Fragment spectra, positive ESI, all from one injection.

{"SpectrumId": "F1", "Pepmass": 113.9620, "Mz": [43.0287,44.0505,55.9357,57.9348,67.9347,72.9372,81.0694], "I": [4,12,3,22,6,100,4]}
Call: Reads as inorganic or metal-containing ion. Estimated probability 0.80.

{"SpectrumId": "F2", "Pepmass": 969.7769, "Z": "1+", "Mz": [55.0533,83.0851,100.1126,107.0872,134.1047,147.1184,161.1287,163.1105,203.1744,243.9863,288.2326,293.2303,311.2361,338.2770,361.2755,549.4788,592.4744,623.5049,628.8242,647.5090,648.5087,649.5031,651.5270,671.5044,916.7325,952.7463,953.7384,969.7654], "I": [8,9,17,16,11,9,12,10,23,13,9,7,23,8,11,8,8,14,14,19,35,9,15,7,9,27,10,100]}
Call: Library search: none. Formula: undetermined. Mass differences fit NH3 to 952.7463. Fragments with one fitting formula: 100.1126 C6H14N+, 83.0851 C6H11+, 55.0533 C4H7+.

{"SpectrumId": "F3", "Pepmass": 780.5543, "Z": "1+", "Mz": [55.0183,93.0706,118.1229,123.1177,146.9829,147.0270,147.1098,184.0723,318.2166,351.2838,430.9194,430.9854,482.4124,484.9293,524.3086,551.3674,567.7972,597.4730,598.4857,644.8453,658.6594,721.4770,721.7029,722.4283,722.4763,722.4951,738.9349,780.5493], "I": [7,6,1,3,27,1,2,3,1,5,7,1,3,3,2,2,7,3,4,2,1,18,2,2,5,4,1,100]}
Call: Tentatively the lipid PC 36:5 (C44H79NO8P, [M]+). Estimated probability 0.52.

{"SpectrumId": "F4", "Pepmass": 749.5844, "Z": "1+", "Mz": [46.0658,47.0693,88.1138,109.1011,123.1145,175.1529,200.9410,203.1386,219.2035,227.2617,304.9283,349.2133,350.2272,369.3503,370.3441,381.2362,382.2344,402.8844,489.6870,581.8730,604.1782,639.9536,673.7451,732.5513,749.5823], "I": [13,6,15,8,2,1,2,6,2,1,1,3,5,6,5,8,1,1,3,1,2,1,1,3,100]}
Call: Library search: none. Formula: undetermined. Fragments with one fitting formula: 109.1011 C8H13+, 46.0658 C2H8N+.

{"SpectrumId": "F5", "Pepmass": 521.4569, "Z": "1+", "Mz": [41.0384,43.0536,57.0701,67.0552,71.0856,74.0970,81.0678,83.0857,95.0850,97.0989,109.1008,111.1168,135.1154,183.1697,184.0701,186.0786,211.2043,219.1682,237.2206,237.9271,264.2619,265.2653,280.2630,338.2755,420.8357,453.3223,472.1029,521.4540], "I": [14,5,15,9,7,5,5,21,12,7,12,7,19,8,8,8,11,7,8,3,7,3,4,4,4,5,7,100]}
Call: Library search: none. Formula: undetermined. Fragments with one fitting formula: 111.1168 C8H15+, 109.1008 C8H13+, 95.0850 C7H11+, 83.0857 C6H11+, 71.0856 C5H11+, 67.0552 C5H7+, 57.0701 C4H9+, 41.0384 C3H5+.

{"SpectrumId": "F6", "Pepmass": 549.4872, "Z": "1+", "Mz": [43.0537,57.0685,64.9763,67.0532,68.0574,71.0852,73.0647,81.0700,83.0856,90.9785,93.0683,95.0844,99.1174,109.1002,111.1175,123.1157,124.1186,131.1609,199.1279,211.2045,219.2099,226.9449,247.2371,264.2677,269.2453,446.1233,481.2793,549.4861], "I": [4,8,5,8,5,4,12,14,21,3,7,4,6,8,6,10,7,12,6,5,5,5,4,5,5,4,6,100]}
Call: Ion formula probably C35H65O4+. Estimated probability 0.81.

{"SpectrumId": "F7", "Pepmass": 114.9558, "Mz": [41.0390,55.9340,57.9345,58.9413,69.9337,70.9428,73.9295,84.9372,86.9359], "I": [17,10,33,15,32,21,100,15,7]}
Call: Reads as inorganic or metal-containing ion. Estimated probability 0.80.

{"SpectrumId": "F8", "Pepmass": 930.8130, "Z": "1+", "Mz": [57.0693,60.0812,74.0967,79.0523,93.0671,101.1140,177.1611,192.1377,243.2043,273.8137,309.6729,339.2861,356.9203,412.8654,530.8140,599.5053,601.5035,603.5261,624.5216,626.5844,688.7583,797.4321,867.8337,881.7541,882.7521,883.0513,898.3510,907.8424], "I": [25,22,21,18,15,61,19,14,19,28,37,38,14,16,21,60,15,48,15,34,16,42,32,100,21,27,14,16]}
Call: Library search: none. Formula: undetermined. Fragments with one fitting formula: 74.0967 C4H12N+, 60.0812 C3H10N+, 57.0693 C4H9+.

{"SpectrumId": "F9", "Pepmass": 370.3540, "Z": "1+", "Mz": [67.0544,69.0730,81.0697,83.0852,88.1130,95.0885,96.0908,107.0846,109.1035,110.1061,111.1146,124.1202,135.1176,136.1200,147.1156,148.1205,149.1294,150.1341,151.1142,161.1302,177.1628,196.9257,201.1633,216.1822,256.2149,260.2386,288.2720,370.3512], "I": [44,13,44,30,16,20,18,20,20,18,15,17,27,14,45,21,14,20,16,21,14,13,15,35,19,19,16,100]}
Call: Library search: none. Formula: undetermined. Fragments with one fitting formula: 135.1176 C10H15+, 88.1130 C5H14N+, 83.0852 C6H11+, 81.0697 C6H9+, 67.0544 C5H7+.

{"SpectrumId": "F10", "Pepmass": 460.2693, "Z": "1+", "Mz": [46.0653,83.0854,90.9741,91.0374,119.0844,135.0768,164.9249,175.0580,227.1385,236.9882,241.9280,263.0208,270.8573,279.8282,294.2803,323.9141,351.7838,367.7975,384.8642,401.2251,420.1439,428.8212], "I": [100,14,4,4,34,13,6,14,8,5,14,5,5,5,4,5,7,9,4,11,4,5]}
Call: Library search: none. Formula: undetermined. Fragments with one fitting formula: 83.0854 C6H11+, 46.0653 C2H8N+.

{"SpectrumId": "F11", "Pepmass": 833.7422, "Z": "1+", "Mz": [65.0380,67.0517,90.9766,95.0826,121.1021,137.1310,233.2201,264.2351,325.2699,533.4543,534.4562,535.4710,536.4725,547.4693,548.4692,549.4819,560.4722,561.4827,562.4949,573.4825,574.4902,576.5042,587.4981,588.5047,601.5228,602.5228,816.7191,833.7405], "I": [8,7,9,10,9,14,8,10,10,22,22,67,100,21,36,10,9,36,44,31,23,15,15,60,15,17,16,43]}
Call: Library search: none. Formula: undetermined. Mass differences fit NH3 to 816.7191. Fragments with one fitting formula: 121.1021 C9H13+, 65.0380 C5H5+.

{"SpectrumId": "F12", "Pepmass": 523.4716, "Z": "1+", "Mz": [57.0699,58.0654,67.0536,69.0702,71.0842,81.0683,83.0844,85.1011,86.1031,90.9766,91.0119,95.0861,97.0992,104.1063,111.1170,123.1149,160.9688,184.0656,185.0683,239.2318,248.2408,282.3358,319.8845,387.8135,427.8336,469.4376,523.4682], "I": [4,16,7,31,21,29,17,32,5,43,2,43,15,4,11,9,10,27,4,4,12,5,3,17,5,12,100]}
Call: Ion formula probably C33H63O4+.

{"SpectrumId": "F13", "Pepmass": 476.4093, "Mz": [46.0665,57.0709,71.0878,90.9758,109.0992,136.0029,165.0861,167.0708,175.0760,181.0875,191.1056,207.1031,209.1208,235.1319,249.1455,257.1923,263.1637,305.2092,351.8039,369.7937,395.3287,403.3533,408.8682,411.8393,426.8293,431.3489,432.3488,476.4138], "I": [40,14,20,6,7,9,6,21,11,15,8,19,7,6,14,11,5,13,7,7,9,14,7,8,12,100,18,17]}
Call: Ion formula probably C30H54NO3+. Estimated probability 0.57.

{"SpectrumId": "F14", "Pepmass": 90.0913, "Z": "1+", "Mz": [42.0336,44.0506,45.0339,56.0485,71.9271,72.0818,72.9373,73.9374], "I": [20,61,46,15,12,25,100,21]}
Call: Ion C4H12NO+, likely [M+H]+ of C4H11NO; structure open. Likely class: Organonitrogen compounds. Estimated probability 0.99.
Candidates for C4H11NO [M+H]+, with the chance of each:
2-(ethylamino)ethanol, CCNCCO, p=0.34
Dimethylethanolamine, CN(C)CCO, p=0.19
none of these, p=0.47

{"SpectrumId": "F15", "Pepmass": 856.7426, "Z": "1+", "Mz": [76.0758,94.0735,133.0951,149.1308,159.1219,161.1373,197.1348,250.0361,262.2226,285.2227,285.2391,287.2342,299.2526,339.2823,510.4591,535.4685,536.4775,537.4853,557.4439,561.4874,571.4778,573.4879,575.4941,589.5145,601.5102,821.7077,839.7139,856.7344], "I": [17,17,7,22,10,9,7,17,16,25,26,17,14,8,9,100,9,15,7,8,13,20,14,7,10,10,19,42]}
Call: Ion formula probably C54H98NO6+. Likely class: Glycerolipids. Estimated probability 0.57.

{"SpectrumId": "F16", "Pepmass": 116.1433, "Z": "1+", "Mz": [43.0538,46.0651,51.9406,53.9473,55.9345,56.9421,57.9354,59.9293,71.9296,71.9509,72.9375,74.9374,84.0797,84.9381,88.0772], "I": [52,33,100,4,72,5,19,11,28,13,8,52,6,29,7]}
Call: Ion C7H18N+, likely [M+H]+ of C7H17N; structure open. Some main peaks are unassigned, so the spectrum may be mixed.

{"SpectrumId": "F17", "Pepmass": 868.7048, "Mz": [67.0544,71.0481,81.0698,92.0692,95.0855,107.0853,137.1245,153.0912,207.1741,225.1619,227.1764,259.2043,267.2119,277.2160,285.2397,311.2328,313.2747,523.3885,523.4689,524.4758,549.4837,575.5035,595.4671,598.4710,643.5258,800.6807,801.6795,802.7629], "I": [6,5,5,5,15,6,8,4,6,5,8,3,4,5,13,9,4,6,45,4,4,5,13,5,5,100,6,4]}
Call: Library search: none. Formula: undetermined. Fragments with one fitting formula: 107.0853 C8H11+, 95.0855 C7H11+, 81.0698 C6H9+, 67.0544 C5H7+.

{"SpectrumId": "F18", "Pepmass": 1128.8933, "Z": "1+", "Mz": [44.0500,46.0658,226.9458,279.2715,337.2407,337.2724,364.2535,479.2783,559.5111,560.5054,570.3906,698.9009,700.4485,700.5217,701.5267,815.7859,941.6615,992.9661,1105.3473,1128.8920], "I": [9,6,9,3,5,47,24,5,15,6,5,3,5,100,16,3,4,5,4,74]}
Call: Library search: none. Formula: undetermined. Fragments with one fitting formula: 46.0658 C2H8N+, 44.0500 C2H6N+.

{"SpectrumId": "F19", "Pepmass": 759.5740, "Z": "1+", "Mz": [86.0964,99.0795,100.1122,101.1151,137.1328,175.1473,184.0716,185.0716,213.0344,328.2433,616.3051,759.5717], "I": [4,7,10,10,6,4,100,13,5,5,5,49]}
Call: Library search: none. Formula: undetermined. Fragments with one fitting formula: 137.1328 C10H17+, 100.1122 C6H14N+.

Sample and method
Species: Homo sapiens
Instrument: 6545 Q-TOF LC/MS
Title: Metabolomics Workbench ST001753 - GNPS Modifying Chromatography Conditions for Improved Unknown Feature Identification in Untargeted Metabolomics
Keywords: GNPS
